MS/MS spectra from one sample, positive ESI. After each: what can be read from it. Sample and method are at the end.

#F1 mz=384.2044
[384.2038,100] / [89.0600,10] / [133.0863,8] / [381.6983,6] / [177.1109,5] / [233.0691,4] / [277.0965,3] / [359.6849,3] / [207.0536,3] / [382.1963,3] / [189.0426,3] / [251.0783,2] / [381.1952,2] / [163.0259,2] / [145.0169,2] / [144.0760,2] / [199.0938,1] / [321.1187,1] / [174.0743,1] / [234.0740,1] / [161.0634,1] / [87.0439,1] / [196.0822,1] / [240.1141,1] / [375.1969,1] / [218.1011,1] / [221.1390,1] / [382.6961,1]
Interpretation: Fragments with one fitting formula: 144.0760 C5H10N3O2+, 133.0863 C6H13O3+, 89.0600 C4H9O2+, 87.0439 C4H7O2+. Possible markers: 133.0863 (polyethylene glycol unit), 89.0600 (polyethylene glycol unit). tR 3.7 min.

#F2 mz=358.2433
[89.0599,100] = C4H9O2+ / [103.0751,77] = C5H11O2+ / [130.0647,59] / [182.1526,53] / [133.0876,32] / [210.1521,20] / [111.0437,20] = C6H7O2+ / [177.1121,19] = C8H17O4+ / [105.0766,19] / [213.1961,19] / [100.1108,17] / [83.0481,16] = C5H7O+ / [340.2646,16]
Interpretation: Best ion formula, uncertain: C15H36NO8+. This scan alone may not settle the call. tR 3.2 min.

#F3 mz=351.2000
[89.0592,100] = C4H9O2+ / [133.0865,36] = C6H13O3+ / [177.1122,23] = C8H17O4+ / [131.0688,9] / [178.8867,7]
Interpretation: Best ion formula, uncertain: C16H31O8+. tR 3.7 min.

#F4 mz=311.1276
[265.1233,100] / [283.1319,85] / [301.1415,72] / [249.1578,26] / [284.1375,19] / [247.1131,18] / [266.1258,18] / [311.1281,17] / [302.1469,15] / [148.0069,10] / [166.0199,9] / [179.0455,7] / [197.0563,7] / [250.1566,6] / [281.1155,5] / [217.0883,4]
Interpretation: Best ion formula, uncertain: C19H19O4+. tR 1.9 min.

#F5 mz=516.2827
[133.0854,100] = C6H13O3+ / [89.0602,71] = C4H9O2+ / [516.2827,70] = precursor / [102.0674,31] / [177.1122,28] = C8H17O4+ / [124.0807,26] / [80.0543,20] / [87.0443,12] = C4H7O2+ / [73.0294,10] / [175.0956,8] = C8H15O4+ / [221.1377,7] = C10H21O5+ / [111.0726,6] / [134.0879,6] / [115.0748,4] = C6H11O2+ / [144.0764,4] / [155.0979,4] / [491.2580,3] / [277.0925,2] / [513.2676,2]
Interpretation: [M+NH4]+ of C22H42O10S; a weak lead is CCCCCCCCCCCCOCCOCCOCCOC(=O)CC(C(=O)O)S(=O)(=O)O or something close to it. This scan alone may not settle the call. tR 4.1 min.
Candidates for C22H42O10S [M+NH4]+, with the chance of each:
- CCCCCCCCCCCCOCCOCCOCCOC(=O)CC(C(=O)O)S(=O)(=O)O (0.60)
- other (0.40)

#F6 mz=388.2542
[89.0597,100] = C4H9O2+ from *CCOCCO / [133.0857,98] = C6H13O3+ from *CCOCCOCCO / [177.1115,29] = C8H17O4+ from *CCOCCOCCOCCO / [205.0886,11] / [371.2273,10] = C16H35O9+ loss of NH3 / [134.0892,7] / [327.2006,4] = C14H31O8+ from *OCCOCCOCCOCCOCCOCCOCCO / [221.1374,4] / [90.0637,4] / [87.0443,3] / [178.1142,3] / [283.1767,3] / [239.1469,2] / [183.0790,2]
Interpretation: Likely Octaethylene glycol, OCCOCCOCCOCCOCCOCCOCCOCCO (C16H34O9, [M+NH4]+). Class: Organooxygen compounds. tR 3.0 min.
Candidates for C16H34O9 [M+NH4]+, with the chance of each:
- Octaethylene glycol, OCCOCCOCCOCCOCCOCCOCCOCCO (0.87)
- other (0.13)

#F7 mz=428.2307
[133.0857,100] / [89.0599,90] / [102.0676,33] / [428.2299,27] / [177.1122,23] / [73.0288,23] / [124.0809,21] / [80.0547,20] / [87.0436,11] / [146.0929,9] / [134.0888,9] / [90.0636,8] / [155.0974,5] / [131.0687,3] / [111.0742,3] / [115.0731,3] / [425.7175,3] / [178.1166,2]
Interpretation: Fragments with one fitting formula: 133.0857 C6H13O3+, 89.0599 C4H9O2+, 87.0436 C4H7O2+, 73.0288 C3H5O2+. Possible markers: 133.0857 (polyethylene glycol unit), 89.0599 (polyethylene glycol unit). tR 3.9 min.

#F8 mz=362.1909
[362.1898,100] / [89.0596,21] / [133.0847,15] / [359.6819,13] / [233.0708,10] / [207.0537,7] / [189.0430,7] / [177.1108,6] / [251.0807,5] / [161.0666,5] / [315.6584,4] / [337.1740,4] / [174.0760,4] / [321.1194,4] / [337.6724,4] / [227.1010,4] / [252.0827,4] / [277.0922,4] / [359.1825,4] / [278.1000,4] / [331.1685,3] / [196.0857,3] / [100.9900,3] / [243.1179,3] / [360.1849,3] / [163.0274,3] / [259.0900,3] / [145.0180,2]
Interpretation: Fragments with one fitting formula: 174.0760 C7H12NO4+, 89.0596 C4H9O2+. Possible markers: 89.0596 (polyethylene glycol unit). tR 3.7 min.

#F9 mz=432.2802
[133.0855,100] = C6H13O3+ from *CCOCCOCCO / [89.0599,93] = C4H9O2+ from *CCOCCO / [177.1117,32] = C8H17O4+ from *CCOCCOCCOCCO / [227.1037,14] / [415.2535,14] = C18H39O10+ loss of NH3 / [134.0891,9] / [221.1376,5] = C10H21O5+ from *CCOCCOCCOCCOCCO / [90.0633,4] / [178.1147,3] / [87.0440,3] / [131.0698,3] / [371.2292,3] / [327.2013,2] / [416.2594,2] / [205.0916,2] / [175.0959,2]
Interpretation: Likely Nonaethylene glycol, OCCOCCOCCOCCOCCOCCOCCOCCOCCO (C18H38O10, [M+NH4]+). Class: Organooxygen compounds. tR 3.1 min.
Candidates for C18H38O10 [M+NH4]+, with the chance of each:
- Nonaethylene glycol, OCCOCCOCCOCCOCCOCCOCCOCCOCCO (0.87)
- other (0.13)

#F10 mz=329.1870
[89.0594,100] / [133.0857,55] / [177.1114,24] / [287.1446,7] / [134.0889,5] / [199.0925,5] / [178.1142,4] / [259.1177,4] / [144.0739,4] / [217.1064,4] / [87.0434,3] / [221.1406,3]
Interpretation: Ranked ion formulas (unconfirmed): C17H30O4P+, score 0.09. Fragments with one fitting formula: 133.0857 C6H13O3+, 89.0594 C4H9O2+. Possible markers: 133.0857 (polyethylene glycol unit), 89.0594 (polyethylene glycol unit). tR 3.6 min.

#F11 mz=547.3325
[133.0857,100] = C6H13O3+ from *CCOCCOCCO / [89.0600,92] = C4H9O2+ from *CCOCCO / [177.1124,22] = C8H17O4+ from *CCOCCOCCOCCO / [134.0885,8] / [87.0436,7] = C4H7O2+ / [131.0692,6] = C6H11O3+ / [90.0639,4] / [175.0963,4] = C8H15O4+ / [178.1158,3] / [221.1402,2]
Interpretation: Likely dodecaethylene glycol, OCCOCCOCCOCCOCCOCCOCCOCCOCCOCCOCCOCCO (C24H50O13, [M+H]+). Class: Organooxygen compounds. tR 3.4 min.
Candidates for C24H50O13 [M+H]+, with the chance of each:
- dodecaethylene glycol, OCCOCCOCCOCCOCCOCCOCCOCCOCCOCCOCCOCCO (0.83)
- other (0.17)

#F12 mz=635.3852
[133.0859,100] = C6H13O3+ from *CCOCCOCCO / [89.0599,73] = C4H9O2+ from *CCOCCO / [177.1113,34] = C8H17O4+ from *CCOCCOCCOCCO / [131.0698,10] = C6H11O3+ / [87.0457,9] / [221.1386,8] = C10H21O5+ from *CCOCCOCCOCCOCCO / [134.0890,8] / [175.0971,4] / [73.0647,3] / [265.1628,2]
Interpretation: Likely HO-PEG14-OH, OCCOCCOCCOCCOCCOCCOCCOCCOCCOCCOCCOCCOCCOCCO (C28H58O15, [M+H]+). Class: Organooxygen compounds. tR 3.6 min.
Candidates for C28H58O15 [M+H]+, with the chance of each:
- HO-PEG14-OH, OCCOCCOCCOCCOCCOCCOCCOCCOCCOCCOCCOCCOCCOCCO (0.81)
- other (0.19)

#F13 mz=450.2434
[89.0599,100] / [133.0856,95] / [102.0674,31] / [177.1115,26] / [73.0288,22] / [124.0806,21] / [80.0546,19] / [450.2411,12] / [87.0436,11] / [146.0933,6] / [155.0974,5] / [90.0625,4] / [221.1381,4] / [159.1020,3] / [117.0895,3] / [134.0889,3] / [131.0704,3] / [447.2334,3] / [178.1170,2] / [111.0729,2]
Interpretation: Fragments with one fitting formula: 133.0856 C6H13O3+, 89.0599 C4H9O2+, 87.0436 C4H7O2+, 73.0288 C3H5O2+. Possible markers: 133.0856 (polyethylene glycol unit), 89.0599 (polyethylene glycol unit). tR 3.9 min.

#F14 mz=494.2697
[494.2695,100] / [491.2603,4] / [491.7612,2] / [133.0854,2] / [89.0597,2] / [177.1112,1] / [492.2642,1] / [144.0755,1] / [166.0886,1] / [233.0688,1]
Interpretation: Fragments with one fitting formula: 133.0854 C6H13O3+, 89.0597 C4H9O2+. Possible markers: 133.0854 (polyethylene glycol unit), 89.0597 (polyethylene glycol unit). tR 4.0 min.

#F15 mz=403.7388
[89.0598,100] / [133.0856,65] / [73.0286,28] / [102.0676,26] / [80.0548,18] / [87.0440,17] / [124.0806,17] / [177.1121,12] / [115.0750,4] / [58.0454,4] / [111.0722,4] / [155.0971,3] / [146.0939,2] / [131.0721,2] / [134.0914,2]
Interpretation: Fragments with one fitting formula: 133.0856 C6H13O3+, 89.0598 C4H9O2+, 87.0440 C4H7O2+, 73.0286 C3H5O2+. Possible markers: 133.0856 (polyethylene glycol unit), 89.0598 (polyethylene glycol unit). tR 3.8 min.

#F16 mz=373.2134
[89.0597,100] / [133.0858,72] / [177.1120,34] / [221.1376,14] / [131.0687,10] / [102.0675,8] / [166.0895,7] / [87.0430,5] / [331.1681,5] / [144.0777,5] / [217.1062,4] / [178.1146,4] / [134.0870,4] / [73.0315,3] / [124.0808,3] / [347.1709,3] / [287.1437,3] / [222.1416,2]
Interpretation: Probably not a sample metabolite as such: magnesium adduct ion, MgC17H35NO4S+. tR 3.7 min.

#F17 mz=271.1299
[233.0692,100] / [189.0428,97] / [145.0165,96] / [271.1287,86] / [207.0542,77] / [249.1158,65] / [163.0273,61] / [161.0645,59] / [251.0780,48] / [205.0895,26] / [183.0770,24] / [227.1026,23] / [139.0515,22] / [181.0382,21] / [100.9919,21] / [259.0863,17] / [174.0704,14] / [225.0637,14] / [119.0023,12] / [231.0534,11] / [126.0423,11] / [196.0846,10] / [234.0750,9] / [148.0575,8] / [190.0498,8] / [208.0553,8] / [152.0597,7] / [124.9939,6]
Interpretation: Probably not a sample metabolite as such: calcium adduct ion, CaC9H24N2O3Na+. tR 3.3 min.

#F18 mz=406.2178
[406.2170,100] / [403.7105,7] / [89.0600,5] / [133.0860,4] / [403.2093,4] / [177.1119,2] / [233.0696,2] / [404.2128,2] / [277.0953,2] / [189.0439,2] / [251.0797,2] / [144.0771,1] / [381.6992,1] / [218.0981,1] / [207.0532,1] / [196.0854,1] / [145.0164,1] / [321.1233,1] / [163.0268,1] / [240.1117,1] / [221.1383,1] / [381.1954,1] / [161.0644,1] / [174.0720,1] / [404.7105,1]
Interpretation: Fragments with one fitting formula: 133.0860 C6H13O3+, 89.0600 C4H9O2+. Possible markers: 133.0860 (polyethylene glycol unit), 89.0600 (polyethylene glycol unit). tR 3.8 min.

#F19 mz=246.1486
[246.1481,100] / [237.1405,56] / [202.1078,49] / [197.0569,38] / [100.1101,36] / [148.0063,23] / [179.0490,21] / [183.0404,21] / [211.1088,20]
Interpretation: Best ion formula, uncertain: C15H20NO2+. This scan alone may not settle the call. Some main peaks are unassigned, so the spectrum may be mixed. tR 1.9 min.

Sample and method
Source given for the study: Marine Sediment
Instrument: impact
Study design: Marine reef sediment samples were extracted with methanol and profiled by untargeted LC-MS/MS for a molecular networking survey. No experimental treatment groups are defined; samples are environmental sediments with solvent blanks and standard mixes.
Extract: 50% methanol
Method: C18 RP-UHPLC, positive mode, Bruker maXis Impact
Material: marine reef sediment
Project: SEED Sediment Samples Dec 2018
Tags: Marine Sediment, Reef, Soil
